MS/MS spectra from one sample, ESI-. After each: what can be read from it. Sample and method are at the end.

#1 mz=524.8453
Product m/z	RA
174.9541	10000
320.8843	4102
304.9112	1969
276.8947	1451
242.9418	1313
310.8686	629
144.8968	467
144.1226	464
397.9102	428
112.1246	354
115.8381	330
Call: Likely inorganic or metal-containing ion. Confidence 0.80. Elutes at 292 s. CE 25.

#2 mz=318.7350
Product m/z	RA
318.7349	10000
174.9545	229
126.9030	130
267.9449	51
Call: Likely inorganic or metal-containing ion. A better scan would help confirm this. Confidence 0.78. Elutes at 300 s. CE 25.

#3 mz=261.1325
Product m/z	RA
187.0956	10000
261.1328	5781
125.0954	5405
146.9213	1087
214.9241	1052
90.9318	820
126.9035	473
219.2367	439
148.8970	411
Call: Best ion formula, uncertain: C12H21O6-. A better scan would help confirm this. Confidence 0.88. Elutes at 293 s. CE 25.
Assigned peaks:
- 125.0954 C8H13O-
- 187.0956 C9H15O4-
- 261.1328 precursor

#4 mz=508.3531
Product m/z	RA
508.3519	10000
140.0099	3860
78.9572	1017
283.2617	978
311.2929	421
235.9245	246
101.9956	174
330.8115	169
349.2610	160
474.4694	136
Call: [M-H]- of C29H52NO4P; best candidate, uncertain: CC(C)CCCC(C)C1CCC2C3CC=C4CC(OP(=O)(O)OCCN)CCC4(C)C3CCC12C. Confidence 0.56. Elutes at 297 s. CE 25.
Possible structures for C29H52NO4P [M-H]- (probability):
- CC(C)CCCC(C)C1CCC2C3CC=C4CC(OP(=O)(O)OCCN)CCC4(C)C3CCC12C: 0.56
- not listed: 0.44
Assigned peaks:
- 140.0099 C2H7NO4P-
- 508.3519 precursor

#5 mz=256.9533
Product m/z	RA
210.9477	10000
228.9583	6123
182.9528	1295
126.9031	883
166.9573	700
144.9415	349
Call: Likely inorganic or metal-containing ion. Confidence 0.80. Elutes at 299 s. CE 25.

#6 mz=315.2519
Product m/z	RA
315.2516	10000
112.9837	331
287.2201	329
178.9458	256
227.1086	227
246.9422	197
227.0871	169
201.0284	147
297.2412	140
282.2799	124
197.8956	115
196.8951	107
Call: Best ion formula, uncertain: C18H35O4-. A better scan would help confirm this. Elutes at 297 s. CE 25.

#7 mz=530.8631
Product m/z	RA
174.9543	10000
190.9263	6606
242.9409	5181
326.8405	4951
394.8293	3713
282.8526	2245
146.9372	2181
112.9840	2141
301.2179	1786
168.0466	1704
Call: Likely inorganic or metal-containing ion. Confidence 0.80. Elutes at 299 s. CE 25.

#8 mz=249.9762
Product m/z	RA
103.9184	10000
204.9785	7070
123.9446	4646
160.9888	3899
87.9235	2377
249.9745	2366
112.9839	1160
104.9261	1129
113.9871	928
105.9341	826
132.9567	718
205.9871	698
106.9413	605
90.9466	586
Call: Likely inorganic or metal-containing ion. Confidence 0.80. Elutes at 288 s. CE 25.

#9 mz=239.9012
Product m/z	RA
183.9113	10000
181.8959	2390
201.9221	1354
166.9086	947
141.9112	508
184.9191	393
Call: Likely inorganic or metal-containing ion. Confidence 0.80. Elutes at 290 s. CE 25.

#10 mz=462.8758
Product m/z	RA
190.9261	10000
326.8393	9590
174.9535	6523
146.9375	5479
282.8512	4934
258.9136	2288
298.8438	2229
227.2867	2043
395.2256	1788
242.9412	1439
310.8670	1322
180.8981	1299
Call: Likely inorganic or metal-containing ion. Confidence 0.80. Elutes at 290 s. CE 25.

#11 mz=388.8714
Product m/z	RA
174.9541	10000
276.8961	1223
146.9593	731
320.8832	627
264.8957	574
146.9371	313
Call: Likely inorganic or metal-containing ion. Confidence 0.80. Elutes at 287 s. CE 25.

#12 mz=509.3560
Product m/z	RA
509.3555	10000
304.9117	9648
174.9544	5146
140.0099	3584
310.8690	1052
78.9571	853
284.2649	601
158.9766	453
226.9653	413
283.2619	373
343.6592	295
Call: Best ion formula, uncertain: C29H51NO4P-. The selected precursor is its M+1 isotope peak. The spectrum may be mixed. Elutes at 294 s. CE 25.

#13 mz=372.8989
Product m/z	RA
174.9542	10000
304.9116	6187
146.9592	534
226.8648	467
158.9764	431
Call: Likely inorganic or metal-containing ion. Confidence 0.80. Elutes at 291 s. CE 25.

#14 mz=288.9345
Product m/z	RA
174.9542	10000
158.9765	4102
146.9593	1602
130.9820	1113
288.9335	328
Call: Likely inorganic or metal-containing ion. Confidence 0.80. Elutes at 290 s. CE 25.

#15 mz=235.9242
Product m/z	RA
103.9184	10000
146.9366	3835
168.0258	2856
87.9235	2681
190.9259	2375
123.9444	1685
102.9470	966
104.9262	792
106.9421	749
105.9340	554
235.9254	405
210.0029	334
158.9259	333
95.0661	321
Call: Likely inorganic or metal-containing ion. Confidence 0.80. Elutes at 289 s. CE 25.

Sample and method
Mass spectrometer: Thermo Q Exactive Plus Orbitrap
Run type: pooled QC
Method: negative mode, reversed phase C18
Run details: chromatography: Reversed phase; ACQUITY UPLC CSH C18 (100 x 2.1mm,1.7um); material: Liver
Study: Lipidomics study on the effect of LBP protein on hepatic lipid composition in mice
